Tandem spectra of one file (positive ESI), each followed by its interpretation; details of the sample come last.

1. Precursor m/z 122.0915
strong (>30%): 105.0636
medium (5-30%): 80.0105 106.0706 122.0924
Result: Best ion formula, uncertain: C3H12N3O2+. This scan alone may not settle the call. RT = 12.0 min

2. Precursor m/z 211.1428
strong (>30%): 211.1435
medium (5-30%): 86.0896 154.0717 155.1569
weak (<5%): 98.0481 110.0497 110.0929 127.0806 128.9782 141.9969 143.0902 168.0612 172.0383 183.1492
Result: Ion formula C11H19N2O2+; adduct and structure open. This scan alone may not settle the call. RT = 11.6 min

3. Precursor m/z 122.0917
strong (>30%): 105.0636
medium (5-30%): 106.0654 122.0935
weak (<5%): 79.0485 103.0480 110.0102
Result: Best ion formula, uncertain: C3H12N3O2+. This scan alone may not settle the call. RT = 11.7 min

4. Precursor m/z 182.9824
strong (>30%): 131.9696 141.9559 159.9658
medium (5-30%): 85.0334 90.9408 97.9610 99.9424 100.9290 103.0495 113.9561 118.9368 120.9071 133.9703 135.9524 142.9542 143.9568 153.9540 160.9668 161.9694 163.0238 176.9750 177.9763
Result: Likely inorganic or metal-containing ion. RT = 10.9 min

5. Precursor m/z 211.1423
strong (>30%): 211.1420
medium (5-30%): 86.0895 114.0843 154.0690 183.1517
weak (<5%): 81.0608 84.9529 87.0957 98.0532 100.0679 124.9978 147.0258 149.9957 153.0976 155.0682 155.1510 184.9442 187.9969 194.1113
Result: Best ion formula, uncertain: C11H19N2O2+. This scan alone may not settle the call. RT = 10.9 min

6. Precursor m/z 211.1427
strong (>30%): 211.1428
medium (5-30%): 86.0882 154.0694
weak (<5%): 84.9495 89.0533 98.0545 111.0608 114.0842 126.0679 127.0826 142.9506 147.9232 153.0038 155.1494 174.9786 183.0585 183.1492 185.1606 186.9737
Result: Best ion formula, uncertain: C11H19N2O2+. This scan alone may not settle the call. RT = 11.3 min

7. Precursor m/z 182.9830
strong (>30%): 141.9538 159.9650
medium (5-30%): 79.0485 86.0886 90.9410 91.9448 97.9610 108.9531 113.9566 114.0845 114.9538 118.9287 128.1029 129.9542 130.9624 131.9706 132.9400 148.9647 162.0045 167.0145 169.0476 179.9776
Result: Likely inorganic or metal-containing ion. This scan alone may not settle the call. RT = 10.8 min

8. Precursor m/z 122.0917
strong (>30%): 105.0648 [C3H9N2O2+]
medium (5-30%): 103.0480 122.0918 [C3H12N3O2+ precursor]
weak (<5%): 79.0492
Result: Likely formula C3H11N3O2 ([M+H]+, ion C3H12N3O2+). This scan alone may not settle the call. RT = 12.1 min

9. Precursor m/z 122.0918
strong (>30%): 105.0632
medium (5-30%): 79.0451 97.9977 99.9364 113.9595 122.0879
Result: Best ion formula, uncertain: C3H12N3O2+. This scan alone may not settle the call. RT = 12.2 min

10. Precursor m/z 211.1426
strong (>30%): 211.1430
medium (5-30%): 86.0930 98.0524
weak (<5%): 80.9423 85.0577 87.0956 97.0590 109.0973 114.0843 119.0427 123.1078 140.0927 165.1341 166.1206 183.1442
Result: Ion formula C11H19N2O2+; adduct and structure open. This scan alone may not settle the call. RT = 11.7 min

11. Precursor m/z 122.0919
strong (>30%): 105.0651 [C3H9N2O2+] 122.0894
medium (5-30%): 88.9956 103.0515
Result: Likely formula C3H11N3O2 ([M+H]+, ion C3H12N3O2+). This scan alone may not settle the call. RT = 12.1 min

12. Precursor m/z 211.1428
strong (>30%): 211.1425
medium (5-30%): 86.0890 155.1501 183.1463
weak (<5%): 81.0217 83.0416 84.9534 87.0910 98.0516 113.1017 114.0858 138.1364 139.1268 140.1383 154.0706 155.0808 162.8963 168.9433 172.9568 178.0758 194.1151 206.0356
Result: Ion formula C11H19N2O2+; adduct and structure open. This scan alone may not settle the call. RT = 11.3 min

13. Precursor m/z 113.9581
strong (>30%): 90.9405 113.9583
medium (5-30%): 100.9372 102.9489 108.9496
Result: Likely inorganic or metal-containing ion. RT = 12.2 min

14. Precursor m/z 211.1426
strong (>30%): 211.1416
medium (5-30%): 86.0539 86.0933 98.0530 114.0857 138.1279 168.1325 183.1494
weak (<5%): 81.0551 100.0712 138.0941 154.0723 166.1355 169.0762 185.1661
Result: Ion formula C11H19N2O2+; adduct and structure open. This scan alone may not settle the call. RT = 11.7 min

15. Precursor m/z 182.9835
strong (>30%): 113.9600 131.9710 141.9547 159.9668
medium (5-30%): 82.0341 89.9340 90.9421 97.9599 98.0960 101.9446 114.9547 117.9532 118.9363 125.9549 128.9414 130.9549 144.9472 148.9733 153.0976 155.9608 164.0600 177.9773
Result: Likely inorganic or metal-containing ion. RT = 11.1 min

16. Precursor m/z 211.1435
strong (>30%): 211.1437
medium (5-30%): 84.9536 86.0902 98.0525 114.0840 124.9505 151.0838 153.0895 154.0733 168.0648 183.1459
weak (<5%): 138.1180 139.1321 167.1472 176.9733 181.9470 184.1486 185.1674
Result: Best ion formula, uncertain: C11H19N2O2+. RT = 11.0 min

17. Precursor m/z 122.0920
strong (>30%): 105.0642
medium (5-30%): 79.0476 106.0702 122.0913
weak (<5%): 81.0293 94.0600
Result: Best ion formula, uncertain: C3H12N3O2+. This scan alone may not settle the call. RT = 11.8 min

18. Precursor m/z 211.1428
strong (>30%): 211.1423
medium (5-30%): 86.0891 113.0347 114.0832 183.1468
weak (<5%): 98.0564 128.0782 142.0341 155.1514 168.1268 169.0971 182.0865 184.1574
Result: Ion formula C11H19N2O2+; adduct and structure open. This scan alone may not settle the call. RT = 11.8 min

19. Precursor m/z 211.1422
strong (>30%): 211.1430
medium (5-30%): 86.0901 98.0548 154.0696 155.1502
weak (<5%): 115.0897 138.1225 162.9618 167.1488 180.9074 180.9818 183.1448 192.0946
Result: Best ion formula, uncertain: C11H19N2O2+. This scan alone may not settle the call. RT = 11.8 min

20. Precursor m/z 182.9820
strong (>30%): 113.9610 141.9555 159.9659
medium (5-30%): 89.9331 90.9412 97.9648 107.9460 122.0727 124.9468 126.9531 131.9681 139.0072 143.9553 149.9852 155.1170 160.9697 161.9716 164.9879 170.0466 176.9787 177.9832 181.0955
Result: Likely inorganic or metal-containing ion. This scan alone may not settle the call. RT = 11.1 min

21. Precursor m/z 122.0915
strong (>30%): 105.0656 [C3H9N2O2+] 122.0918 [C3H12N3O2+ precursor]
medium (5-30%): 107.9495
weak (<5%): 106.0550 106.0708 110.9646 114.9758
Result: Likely formula C3H11N3O2 ([M+H]+, ion C3H12N3O2+). This scan alone may not settle the call. RT = 11.9 min

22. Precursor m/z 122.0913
strong (>30%): 105.0646 [C3H9N2O2+]
medium (5-30%): 103.0481 106.0692
weak (<5%): 106.1404
Result: Best ion formula, uncertain: C3H12N3O2+. This scan alone may not settle the call. RT = 12.1 min

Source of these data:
Study organism: Homo sapiens
Instrument: maXis
Run details: medium: tryptic soy broth; extract: SPE, 100% methanol elution; strain: Neisseria sp. F0314; setting: aerobic; material: culture supernatant; method: C18 reverse phase, positive ESI, maXis Impact HD
Data set: HMP cultures full set
